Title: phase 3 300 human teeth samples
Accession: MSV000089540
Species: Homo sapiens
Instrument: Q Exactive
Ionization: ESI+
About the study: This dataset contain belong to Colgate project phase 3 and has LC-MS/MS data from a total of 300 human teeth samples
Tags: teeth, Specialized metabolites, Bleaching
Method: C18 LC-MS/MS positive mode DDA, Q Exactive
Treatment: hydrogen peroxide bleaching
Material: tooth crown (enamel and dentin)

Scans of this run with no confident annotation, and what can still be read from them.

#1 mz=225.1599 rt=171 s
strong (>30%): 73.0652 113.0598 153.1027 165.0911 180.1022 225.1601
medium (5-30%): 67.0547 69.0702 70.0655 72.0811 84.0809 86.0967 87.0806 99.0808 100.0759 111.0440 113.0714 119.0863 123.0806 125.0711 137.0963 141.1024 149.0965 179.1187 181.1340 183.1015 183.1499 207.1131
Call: Likely formula C12H20N2O2 ([M+H]+, ion C12H21N2O2+).
Peak assignments: 225.1601 precursor | 183.1499 C10H19N2O+ (C2H2O lost) | 181.1340 C10H17N2O+ (C2H4O lost) | 180.1022 C10H14NO2+ (C2H7N lost) | 179.1187 C10H15N2O+ (C2H6O lost) | 165.0911 C10H13O2+ (C2H8N2 lost) | 153.1027 C8H13N2O+ (C4H8O lost) | 149.0965 C10H13O+ (C2H8N2O lost) | 141.1024 C7H13N2O+ (C5H8O lost) | 137.0963 C9H13O+ (C3H8N2O lost) | 125.0711 C6H9N2O+ | 123.0806 C8H11O+ | 119.0863 C9H11+ | 113.0714 C5H9N2O+ | 113.0598 C6H9O2+ | 111.0440 C6H7O2+ | 100.0759 C5H10NO+ | 99.0808 C6H11O+ | 87.0806 C5H11O+ | 86.0967 C5H12N+ | 84.0809 C5H10N+ | 73.0652 C4H9O+ | 72.0811 C4H10N+ | 70.0655 C4H8N+ | 69.0702 C5H9+ | 67.0547 C5H7+

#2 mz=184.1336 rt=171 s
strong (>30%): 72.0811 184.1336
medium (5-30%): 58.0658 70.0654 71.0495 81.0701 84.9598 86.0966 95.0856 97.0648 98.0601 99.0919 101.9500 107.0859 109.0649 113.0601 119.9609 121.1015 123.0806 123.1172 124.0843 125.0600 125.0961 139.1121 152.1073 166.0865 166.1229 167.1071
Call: Likely formula C10H17NO2 ([M+H]+, ion C10H18NO2+).
Peak assignments: 184.1336 precursor | 167.1071 C10H15O2+ (NH3 lost) | 166.1229 C10H16NO+ (H2O lost) | 152.1073 C9H14NO+ (CH4O lost) | 139.1121 C9H15O+ (CH3NO lost) | 125.0961 C8H13O+ (C2H5NO lost) | 125.0600 C7H9O2+ (C3H9N lost) | 123.1172 C9H15+ (CH3NO2 lost) | 123.0806 C8H11O+ (C2H7NO lost) | 121.1015 C9H13+ (CH5NO2 lost) | 113.0601 C6H9O2+ (C4H9N lost) | 109.0649 C7H9O+ (C3H9NO lost) | 107.0859 C8H11+ (C2H7NO2 lost) | 98.0601 C5H8NO+ (C5H10O lost) | 97.0648 C6H9O+ (C4H9NO lost) | 95.0856 C7H11+ (C3H7NO2 lost) | 86.0966 C5H12N+ (C5H6O2 lost) | 81.0701 C6H9+ | 72.0811 C4H10N+ | 71.0495 C4H7O+ | 70.0654 C4H8N+ | 58.0658 C3H8N+

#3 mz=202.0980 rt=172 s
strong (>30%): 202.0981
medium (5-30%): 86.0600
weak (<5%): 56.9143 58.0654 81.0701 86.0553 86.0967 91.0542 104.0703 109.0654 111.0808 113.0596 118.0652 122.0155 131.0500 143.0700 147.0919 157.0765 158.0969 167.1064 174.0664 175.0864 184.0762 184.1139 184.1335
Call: Neutral losses: HCN to 175.0864, C2H4 to 174.0664, CH3NO to 157.0765. Low-mass fragments fit 158.0969 C11H12N+, 157.0765 C10H9N2+, 147.0919 C9H11N2+, 118.0652 C8H8N+, 111.0808 C7H11O+, 109.0654 C7H9O+, 91.0542 C7H7+, 86.0967 C5H12N+, 86.0600 C4H8NO+, 81.0701 C6H9+, 58.0654 C3H8N+. No confident formula. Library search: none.

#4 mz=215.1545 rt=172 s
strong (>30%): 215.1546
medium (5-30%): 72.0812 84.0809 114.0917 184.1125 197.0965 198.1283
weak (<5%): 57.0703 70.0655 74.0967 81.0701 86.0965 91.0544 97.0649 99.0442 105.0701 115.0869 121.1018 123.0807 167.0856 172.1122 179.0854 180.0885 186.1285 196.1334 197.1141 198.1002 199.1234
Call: Likely formula C14H18N2 ([M+H]+, ion C14H19N2+).
Peak assignments: 215.1546 precursor | 199.1234 C13H15N2+ (CH4 lost) | 198.1283 C14H16N+ (NH3 lost) | 186.1285 C13H16N+ (CH3N lost) | 184.1125 C13H14N+ (CH5N lost) | 172.1122 C12H14N+ (C2H5N lost) | 121.1018 C9H13+ (C5H6N2 lost) | 105.0701 C8H9+ | 91.0544 C7H7+ | 86.0965 C5H12N+ | 84.0809 C5H10N+ | 81.0701 C6H9+ | 74.0967 C4H12N+ | 72.0812 C4H10N+ | 70.0655 C4H8N+ | 57.0703 C4H9+

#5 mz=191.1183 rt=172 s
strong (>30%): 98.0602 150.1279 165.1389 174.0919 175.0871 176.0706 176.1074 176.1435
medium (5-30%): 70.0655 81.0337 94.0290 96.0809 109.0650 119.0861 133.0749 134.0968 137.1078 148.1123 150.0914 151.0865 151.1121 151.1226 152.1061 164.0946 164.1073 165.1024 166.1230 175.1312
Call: Best ion formula, uncertain: C11H15N2O+.
Peak assignments: 175.0871 C10H11N2O+ (CH4 lost) | 174.0919 C11H12NO+ (NH3 lost) | 165.1024 C9H13N2O+ (C2H2 lost) | 164.1073 C10H14NO+ (HCN lost) | 164.0946 C9H12N2O+• | 151.1121 C10H15O+ (CN2 lost) | 151.0865 C8H11N2O+ (C3H4 lost) | 150.0914 C9H12NO+ (C2H3N lost) | 148.1123 C10H14N+ (HNCO lost) | 137.1078 C8H13N2+ (C3H2O lost) | 134.0968 C9H12N+ (C2H3NO lost) | 119.0861 C9H11+ (C2H4N2O lost) | 109.0650 C7H9O+ (C4H6N2 lost) | 98.0602 C5H8NO+ (C6H7N lost) | 96.0809 C6H10N+ (C5H5NO lost) | 94.0290 C5H4NO+ (C6H11N lost) | 81.0337 C5H5O+ | 70.0655 C4H8N+

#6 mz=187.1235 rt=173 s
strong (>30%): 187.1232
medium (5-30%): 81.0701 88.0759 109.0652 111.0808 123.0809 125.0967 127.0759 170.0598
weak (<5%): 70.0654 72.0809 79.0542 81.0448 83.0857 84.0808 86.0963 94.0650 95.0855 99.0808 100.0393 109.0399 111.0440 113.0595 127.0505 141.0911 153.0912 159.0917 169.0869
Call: Best ion formula, uncertain: C12H15N2+. A better scan would help confirm this.

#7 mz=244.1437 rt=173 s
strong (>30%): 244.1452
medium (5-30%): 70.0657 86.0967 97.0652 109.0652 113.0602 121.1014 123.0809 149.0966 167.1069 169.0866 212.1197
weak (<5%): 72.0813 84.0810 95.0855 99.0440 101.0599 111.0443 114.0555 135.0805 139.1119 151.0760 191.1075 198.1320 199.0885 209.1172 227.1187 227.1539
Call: Low-mass fragments fit 169.0866 C9H13O3+, 149.0966 C10H13O+, 139.1119 C9H15O+, 135.0805 C9H11O+, 123.0809 C8H11O+, 121.1014 C9H13+, 109.0652 C7H9O+, 97.0652 C6H9O+, 95.0855 C7H11+, 86.0967 C5H12N+, 84.0810 C5H10N+, 72.0813 C4H10N+, 70.0657 C4H8N+. No confident formula. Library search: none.

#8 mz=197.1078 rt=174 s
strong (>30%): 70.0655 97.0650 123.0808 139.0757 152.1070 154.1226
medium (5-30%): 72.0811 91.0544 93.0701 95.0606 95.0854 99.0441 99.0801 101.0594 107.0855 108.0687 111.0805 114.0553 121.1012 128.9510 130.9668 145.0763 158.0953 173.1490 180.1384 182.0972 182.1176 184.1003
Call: Best ion formula, uncertain: C13H13N2+. This ion alone may not settle the call. Much of the strong signal is not assigned to this ion.
